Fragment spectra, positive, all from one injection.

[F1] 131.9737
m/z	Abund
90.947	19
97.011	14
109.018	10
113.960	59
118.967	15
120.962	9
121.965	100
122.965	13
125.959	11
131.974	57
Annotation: Reads as iron adduct ion (FeC2H6NO2+). Retention 14.7 min.

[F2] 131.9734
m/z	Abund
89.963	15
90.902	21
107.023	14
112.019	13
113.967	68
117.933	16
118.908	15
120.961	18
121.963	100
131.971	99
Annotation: Reads as iron adduct ion (FeC2H6NO2+). A better scan would help confirm this. Retention 14.8 min.

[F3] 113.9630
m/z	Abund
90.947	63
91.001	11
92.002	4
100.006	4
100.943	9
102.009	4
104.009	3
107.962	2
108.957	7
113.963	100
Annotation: Reads as iron adduct ion (FeC2H4NO+). A better scan would help confirm this. Retention 14.8 min.

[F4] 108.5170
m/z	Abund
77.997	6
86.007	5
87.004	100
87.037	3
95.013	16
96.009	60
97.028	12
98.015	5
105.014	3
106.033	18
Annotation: Unknown. Retention 14.8 min.

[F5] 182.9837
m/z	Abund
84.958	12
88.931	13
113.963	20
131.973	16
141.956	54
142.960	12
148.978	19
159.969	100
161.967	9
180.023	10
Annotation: Likely inorganic or metal-containing ion. A better scan would help confirm this. Retention 14.8 min.

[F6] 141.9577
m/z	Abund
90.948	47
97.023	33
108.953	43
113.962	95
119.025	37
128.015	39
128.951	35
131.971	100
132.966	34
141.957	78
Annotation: Likely inorganic or metal-containing ion. A better scan would help confirm this. Retention 14.8 min.

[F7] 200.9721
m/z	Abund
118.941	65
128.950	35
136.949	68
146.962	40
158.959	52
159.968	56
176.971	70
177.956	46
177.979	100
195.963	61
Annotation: Best ion formula, uncertain: C9H3ClNaO2+. A better scan would help confirm this. Much of the strong signal is not assigned to this ion. Retention 14.8 min.

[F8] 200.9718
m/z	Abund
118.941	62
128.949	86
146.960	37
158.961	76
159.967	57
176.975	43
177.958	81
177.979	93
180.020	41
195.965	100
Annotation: Likely inorganic or metal-containing ion. Retention 14.8 min.

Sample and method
Source: Citrus medica
Acquired on: maXis 4G
Study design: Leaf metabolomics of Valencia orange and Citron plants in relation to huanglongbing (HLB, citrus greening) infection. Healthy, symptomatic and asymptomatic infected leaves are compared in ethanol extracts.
This injection: material: leaf; extract: ethanol; strain: Citron
Project: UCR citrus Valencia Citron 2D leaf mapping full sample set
